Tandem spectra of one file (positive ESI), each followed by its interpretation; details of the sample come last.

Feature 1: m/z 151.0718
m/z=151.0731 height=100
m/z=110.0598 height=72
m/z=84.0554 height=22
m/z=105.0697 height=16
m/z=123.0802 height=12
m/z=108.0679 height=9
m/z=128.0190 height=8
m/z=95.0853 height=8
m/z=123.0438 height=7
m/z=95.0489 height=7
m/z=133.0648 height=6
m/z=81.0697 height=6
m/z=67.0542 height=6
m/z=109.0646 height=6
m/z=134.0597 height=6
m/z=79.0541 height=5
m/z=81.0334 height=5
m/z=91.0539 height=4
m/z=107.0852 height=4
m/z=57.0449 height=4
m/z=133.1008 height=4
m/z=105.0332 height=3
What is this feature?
By mass alone: 110.0598 C6H8NO+, 95.0853 C7H11+, 95.0489 C6H7O+, 84.0554 C3H6N3+, 81.0697 C6H9+, 67.0542 C5H7+, 57.0449 C2H5N2+. Formula: undetermined. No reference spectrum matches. Eluted at 1.2 min.

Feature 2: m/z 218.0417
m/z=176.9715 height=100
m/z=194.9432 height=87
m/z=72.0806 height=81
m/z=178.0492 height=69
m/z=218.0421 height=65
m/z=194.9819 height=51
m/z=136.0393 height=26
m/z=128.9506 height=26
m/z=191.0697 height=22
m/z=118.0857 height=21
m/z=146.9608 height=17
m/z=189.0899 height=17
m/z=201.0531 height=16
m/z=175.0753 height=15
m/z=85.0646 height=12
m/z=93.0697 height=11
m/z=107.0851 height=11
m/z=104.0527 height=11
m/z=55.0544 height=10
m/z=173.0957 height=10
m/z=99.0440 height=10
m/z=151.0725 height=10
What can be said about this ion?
Ion C9H9NNaO4+, likely [M+Na]+ of C9H9NO4; structure open. Some main peaks are unassigned, so the spectrum may be mixed. Eluted at 1.2 min.

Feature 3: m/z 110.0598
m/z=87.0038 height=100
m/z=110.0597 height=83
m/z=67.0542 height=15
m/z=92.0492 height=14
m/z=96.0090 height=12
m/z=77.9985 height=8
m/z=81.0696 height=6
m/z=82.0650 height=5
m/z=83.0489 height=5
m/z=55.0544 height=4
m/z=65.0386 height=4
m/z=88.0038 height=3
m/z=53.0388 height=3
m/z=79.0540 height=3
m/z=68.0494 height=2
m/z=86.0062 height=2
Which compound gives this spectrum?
Ion C6H8NO+, likely [M+H]+ of C6H7NO; structure open. Eluted at 1.2 min.

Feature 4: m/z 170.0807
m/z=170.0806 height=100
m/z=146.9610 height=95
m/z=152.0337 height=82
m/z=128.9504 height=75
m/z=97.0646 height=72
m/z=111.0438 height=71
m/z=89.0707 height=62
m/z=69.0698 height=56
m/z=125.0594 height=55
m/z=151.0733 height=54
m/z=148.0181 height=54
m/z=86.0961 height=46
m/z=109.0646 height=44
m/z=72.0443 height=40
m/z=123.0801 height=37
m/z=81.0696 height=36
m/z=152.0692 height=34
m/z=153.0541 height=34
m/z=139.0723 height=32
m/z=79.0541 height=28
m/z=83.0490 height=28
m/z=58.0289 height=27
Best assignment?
The ion is C8H12NO3+. Eluted at 1.2 min.
Assigned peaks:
58.0289: C2H4NO+
69.0698: C5H9+
72.0443: C3H6NO+ loss of C5H6O2
79.0541: C6H7+ loss of C2H5NO3
81.0696: C6H9+ loss of C2H3NO3
83.0490: C5H7O+ loss of C3H5NO2
86.0961: C5H12N+ loss of C3O3
97.0646: C6H9O+ loss of C2H3NO2
109.0646: C7H9O+ loss of CH3NO2
111.0438: C6H7O2+ loss of C2H5NO
125.0594: C7H9O2+ loss of CH3NO
152.0692: C8H10NO2+ loss of H2O
153.0541: C8H9O3+ loss of NH3
170.0806: precursor

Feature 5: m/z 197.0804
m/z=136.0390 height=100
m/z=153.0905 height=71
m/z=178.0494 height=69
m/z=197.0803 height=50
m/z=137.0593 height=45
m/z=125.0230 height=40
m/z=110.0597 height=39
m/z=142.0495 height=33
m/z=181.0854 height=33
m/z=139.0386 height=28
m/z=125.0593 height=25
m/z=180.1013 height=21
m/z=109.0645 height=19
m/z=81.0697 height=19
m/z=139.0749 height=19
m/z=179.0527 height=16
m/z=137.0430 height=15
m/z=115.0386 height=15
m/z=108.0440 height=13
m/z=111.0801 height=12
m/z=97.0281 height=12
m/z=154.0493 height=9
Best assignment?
Ion C10H13O4+, likely [M+H]+ of C10H12O4; structure open. Eluted at 1.2 min.

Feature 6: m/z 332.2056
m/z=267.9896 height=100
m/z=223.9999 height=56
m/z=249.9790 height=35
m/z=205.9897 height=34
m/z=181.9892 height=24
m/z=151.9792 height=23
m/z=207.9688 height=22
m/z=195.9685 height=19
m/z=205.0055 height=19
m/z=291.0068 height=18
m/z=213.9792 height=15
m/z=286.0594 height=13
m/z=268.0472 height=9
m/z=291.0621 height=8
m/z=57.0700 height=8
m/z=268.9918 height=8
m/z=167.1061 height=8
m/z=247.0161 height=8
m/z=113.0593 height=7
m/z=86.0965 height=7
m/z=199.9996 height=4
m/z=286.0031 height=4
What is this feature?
Tentative composition C16H30NO6+. This scan alone may not settle the call. Some main peaks are unassigned, so the spectrum may be mixed. Eluted at 1.3 min.

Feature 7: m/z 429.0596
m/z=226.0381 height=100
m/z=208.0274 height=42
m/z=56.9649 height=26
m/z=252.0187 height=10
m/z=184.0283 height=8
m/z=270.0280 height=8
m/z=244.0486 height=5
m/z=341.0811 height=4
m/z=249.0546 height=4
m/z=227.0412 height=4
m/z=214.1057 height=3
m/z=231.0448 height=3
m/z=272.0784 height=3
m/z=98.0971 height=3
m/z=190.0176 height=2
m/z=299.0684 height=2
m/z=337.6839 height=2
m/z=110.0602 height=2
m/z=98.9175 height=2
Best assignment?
Formula: undetermined. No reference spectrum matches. Eluted at 1.3 min.

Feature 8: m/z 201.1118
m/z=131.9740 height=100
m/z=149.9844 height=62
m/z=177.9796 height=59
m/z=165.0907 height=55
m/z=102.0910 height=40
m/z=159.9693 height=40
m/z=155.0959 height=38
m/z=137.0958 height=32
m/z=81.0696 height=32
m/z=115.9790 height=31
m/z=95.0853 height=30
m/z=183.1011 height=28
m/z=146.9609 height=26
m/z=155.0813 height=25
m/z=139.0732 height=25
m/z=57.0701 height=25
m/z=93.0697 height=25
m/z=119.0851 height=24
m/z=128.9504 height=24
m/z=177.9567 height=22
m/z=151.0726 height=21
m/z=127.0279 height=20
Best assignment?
Ion C10H17O4+, likely [M+H]+ of C10H16O4; structure open. Some main peaks are unassigned, so the spectrum may be mixed. Eluted at 1.3 min.

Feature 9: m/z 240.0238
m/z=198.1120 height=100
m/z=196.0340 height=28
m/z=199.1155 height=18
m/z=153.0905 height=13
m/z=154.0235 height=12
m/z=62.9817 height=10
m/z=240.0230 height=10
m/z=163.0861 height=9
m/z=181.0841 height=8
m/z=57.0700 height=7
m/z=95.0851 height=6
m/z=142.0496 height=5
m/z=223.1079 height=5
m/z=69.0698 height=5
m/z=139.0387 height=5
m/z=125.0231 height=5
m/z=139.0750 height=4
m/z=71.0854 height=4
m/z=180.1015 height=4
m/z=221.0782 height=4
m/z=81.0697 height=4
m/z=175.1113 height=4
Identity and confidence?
Neutral losses: CO2 to 196.0340, C3H2O3 to 154.0235. Formula: undetermined. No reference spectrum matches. Eluted at 1.3 min.

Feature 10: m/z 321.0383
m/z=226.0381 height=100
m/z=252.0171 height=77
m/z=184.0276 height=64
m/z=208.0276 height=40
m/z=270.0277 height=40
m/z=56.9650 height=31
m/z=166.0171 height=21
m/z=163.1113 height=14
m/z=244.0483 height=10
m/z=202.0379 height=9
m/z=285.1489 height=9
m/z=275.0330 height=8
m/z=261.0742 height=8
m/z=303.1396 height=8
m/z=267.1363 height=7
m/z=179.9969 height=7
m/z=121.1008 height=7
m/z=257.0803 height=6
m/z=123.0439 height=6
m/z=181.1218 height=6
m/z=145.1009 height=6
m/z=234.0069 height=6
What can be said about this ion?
Reads as metal adduct ion. Eluted at 1.3 min.

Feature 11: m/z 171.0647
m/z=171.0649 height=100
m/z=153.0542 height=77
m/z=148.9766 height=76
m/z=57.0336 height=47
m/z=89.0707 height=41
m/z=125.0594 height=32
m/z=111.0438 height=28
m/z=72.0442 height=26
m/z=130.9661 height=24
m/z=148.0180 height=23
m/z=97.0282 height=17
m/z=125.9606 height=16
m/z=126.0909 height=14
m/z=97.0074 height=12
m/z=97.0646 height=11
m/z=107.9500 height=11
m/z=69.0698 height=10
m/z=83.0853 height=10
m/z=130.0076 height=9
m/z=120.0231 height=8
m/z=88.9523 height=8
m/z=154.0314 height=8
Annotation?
Ion C8H11O4+, likely [M+H]+ of C8H10O4; structure open. Eluted at 1.3 min.

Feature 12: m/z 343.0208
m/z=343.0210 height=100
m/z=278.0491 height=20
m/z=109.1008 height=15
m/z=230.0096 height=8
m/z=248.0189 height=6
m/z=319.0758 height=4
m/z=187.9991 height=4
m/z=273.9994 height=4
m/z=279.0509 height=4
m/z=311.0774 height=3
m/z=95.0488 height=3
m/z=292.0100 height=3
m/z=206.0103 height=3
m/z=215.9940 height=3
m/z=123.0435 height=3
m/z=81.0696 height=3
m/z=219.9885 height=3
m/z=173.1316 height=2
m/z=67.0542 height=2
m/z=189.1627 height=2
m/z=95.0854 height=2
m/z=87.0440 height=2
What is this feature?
Ion C12H14Cl2N2NaO4+, likely [M+Na]+ of C12H14Cl2N2O4; structure open. This ion alone may not settle the call. Eluted at 1.3 min.
Assigned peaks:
67.0542: C5H7+
81.0696: C6H9+
87.0440: C4H7O2+
95.0488: C6H7O+
95.0854: C7H11+
109.1008: C8H13+
123.0435: C7H7O2+
187.9991: C6H9Cl2NNa+
206.0103: C6H11Cl2NNaO+
215.9940: C7H9Cl2NNaO+
219.9885: C9H6ClNaO3+•
230.0096: C8H11Cl2NNaO+
273.9994: C9H11Cl2NNaO3+ loss of C3H3NO
343.0210: precursor

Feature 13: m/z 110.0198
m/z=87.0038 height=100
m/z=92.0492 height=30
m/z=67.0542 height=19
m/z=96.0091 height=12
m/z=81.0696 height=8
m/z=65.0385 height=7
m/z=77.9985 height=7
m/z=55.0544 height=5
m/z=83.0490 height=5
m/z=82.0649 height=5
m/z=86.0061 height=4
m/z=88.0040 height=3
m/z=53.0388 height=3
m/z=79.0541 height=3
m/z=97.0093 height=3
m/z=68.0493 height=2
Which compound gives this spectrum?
By mass alone: 65.0385 C5H5+. Formula: undetermined. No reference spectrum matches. Eluted at 1.3 min.

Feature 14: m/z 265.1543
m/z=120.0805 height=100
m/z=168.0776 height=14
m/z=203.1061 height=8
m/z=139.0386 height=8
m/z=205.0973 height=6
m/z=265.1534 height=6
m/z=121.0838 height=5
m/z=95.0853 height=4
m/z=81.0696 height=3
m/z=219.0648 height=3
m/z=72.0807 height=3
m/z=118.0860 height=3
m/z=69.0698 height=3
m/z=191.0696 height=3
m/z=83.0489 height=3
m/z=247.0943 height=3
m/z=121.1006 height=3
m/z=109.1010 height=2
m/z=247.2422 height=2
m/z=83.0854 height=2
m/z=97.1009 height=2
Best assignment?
Likely Phenylalanylvaline, CC(C)C(NC(=O)C(N)Cc1ccccc1)C(=O)O or a close isomer (C14H20N2O3, [M+H]+). Likely class: Carboxylic acids and derivatives. Eluted at 1.4 min.
Structure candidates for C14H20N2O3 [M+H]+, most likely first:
Phenylalanylvaline, CC(C)C(NC(=O)C(N)Cc1ccccc1)C(=O)O 0.75
none of these 0.25
Assigned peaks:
120.0805: C8H10N+
139.0386: C7H7O3+
168.0776: C9H12O3+•
203.1061: C13H15O2+ loss of CH6N2O
205.0973: C11H13N2O2+ loss of C3H8O
265.1534: precursor

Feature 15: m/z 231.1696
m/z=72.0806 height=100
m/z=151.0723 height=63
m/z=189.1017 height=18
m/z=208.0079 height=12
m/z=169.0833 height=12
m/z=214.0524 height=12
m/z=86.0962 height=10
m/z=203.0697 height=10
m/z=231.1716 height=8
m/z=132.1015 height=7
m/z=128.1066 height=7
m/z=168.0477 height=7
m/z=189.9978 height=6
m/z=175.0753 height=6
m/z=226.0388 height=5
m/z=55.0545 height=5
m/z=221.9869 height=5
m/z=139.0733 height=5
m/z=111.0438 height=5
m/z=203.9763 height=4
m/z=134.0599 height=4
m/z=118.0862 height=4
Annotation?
[M+H]+ of C11H22N2O3; a weak lead is H-Ile-Val-OH, CCC(C)C(N)C(=O)NC(C(=O)O)C(C)C or something close to it. Eluted at 1.4 min.

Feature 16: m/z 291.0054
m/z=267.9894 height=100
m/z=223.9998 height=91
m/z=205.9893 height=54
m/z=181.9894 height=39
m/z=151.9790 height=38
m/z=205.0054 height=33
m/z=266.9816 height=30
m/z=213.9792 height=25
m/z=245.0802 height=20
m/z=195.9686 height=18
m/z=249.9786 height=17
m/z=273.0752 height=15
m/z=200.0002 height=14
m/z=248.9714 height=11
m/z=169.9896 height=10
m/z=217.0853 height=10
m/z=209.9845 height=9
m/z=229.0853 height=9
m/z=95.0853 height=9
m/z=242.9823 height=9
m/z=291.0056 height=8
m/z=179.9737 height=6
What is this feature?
Reads as iron adduct ion (FeC11H11N2O4+). Eluted at 1.4 min.

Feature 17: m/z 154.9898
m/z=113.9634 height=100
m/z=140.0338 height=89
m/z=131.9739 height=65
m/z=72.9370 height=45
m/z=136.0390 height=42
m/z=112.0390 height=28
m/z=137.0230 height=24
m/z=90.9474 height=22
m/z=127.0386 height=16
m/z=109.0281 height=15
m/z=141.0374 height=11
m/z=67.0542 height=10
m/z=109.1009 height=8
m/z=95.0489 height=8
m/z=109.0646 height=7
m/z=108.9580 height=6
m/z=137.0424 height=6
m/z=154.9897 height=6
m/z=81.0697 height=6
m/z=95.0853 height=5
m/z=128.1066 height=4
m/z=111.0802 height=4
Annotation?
Reads as iron adduct ion (FeC4H7N2O+). Eluted at 1.4 min.

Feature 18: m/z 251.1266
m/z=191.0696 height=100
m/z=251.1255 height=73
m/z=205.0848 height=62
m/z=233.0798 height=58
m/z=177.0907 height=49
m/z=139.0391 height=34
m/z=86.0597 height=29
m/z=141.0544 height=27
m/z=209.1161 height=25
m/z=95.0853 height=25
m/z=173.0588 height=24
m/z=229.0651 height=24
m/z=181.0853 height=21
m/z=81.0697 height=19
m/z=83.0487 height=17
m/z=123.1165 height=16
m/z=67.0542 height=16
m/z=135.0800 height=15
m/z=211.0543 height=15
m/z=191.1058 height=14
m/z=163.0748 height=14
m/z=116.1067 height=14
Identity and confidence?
Neutral losses: C2H2O to 209.1161, C2H6O to 205.0848, C2H4O2 to 191.1058. By mass alone: 141.0544 C7H9O3+, 139.0391 C7H7O3+, 135.0800 C9H11O+, 123.1165 C9H15+, 116.1067 C6H14NO+, 95.0853 C7H11+, 86.0597 C4H8NO+, 83.0487 C5H7O+, 81.0697 C6H9+, 67.0542 C5H7+. Formula: undetermined. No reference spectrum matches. Eluted at 1.4 min.

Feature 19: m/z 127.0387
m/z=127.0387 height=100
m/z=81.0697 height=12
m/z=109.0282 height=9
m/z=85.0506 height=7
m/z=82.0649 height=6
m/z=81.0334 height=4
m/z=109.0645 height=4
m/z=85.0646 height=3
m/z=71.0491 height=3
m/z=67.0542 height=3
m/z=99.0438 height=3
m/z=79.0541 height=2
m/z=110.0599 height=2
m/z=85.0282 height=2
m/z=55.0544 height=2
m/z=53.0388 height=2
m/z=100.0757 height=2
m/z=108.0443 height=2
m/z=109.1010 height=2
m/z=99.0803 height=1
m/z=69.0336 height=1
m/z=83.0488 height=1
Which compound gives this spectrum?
Neutral losses: H2O to 109.0282, CO to 99.0438, C2H2O to 85.0282, CH2O2 to 81.0334. By mass alone: 109.0282 C6H5O2+, 99.0438 C5H7O2+, 85.0282 C4H5O2+, 83.0488 C5H7O+, 81.0334 C5H5O+, 79.0541 C6H7+, 71.0491 C4H7O+, 69.0336 C4H5O+, 67.0542 C5H7+, 55.0544 C4H7+, 53.0388 C4H5+. Formula: undetermined. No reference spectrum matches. Eluted at 1.4 min.

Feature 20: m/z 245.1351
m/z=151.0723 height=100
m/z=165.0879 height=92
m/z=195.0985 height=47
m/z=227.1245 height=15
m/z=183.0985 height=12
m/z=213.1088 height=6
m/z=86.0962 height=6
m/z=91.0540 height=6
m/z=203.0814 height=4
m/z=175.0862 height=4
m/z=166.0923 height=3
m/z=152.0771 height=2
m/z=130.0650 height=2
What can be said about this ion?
Tentative composition C8H17N6O3+. Eluted at 1.4 min.
Assigned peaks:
86.0962: C5H12N+
165.0879: C6H9N6+ loss of C2H8O3
183.0985: C6H11N6O+ loss of C2H6O2
195.0985: C7H11N6O+ loss of CH6O2
213.1088: C7H13N6O2+ loss of CH4O
227.1245: C8H15N6O2+ loss of H2O

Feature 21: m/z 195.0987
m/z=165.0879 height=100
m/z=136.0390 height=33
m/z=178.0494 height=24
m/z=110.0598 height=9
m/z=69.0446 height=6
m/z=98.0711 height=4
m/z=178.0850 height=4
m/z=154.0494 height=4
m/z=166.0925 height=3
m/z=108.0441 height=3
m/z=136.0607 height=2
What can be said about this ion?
Tentative composition C9H16NaO3+. This scan alone may not settle the call. Eluted at 1.4 min.
Assigned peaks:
165.0879: C8H14NaO2+ loss of CH2O

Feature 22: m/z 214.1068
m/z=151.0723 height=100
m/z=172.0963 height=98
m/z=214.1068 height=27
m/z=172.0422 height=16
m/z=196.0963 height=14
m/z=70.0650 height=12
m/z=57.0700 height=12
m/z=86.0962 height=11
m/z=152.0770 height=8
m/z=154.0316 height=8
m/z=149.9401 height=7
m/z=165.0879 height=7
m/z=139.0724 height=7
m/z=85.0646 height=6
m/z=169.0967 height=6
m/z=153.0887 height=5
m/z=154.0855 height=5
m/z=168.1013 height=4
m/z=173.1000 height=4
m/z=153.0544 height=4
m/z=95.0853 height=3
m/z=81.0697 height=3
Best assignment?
The ion is C10H16NO4+. Eluted at 1.5 min.
Assigned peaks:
57.0700: C4H9+
70.0650: C4H8N+
85.0646: C5H9O+
86.0962: C5H12N+
153.0544: C8H9O3+ loss of C2H7NO
154.0855: C8H12NO2+ loss of C2H4O2
168.1013: C9H14NO2+ loss of CH2O2
172.0963: C8H14NO3+ loss of C2H2O
196.0963: C10H14NO3+ loss of H2O
214.1068: precursor

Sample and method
Species: Alternaria
Instrument: Q Exactive
Study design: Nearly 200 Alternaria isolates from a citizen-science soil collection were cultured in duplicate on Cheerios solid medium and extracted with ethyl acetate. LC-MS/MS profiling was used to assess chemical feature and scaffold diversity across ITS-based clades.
Time: 3 weeks
Extract: ethyl acetate
Material: fungal culture extract
Method: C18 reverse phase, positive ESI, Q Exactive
Project: Chemical and Genetic Fungal Diversity
Tags: LCMS, ALTERNARIA
